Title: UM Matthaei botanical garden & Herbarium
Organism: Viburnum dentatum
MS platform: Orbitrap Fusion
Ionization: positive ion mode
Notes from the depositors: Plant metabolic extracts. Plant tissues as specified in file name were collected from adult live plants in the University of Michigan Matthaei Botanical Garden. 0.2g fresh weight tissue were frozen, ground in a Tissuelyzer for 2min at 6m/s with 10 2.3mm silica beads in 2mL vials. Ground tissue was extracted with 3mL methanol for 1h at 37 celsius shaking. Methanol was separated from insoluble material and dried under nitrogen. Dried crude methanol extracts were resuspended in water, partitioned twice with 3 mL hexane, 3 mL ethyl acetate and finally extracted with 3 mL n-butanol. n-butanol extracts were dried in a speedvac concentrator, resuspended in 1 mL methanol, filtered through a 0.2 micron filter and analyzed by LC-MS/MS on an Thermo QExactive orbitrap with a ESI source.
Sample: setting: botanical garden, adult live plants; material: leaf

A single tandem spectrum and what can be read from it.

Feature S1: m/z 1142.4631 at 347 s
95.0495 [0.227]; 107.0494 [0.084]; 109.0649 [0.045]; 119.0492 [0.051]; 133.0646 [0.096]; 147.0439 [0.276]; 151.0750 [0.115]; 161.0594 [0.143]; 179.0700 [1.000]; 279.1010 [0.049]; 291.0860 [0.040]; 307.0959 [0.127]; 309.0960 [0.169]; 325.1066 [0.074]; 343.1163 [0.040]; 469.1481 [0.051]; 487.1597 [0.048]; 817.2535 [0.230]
Small ions: 107.0494 C7H7O+, 95.0495 C6H7O+.
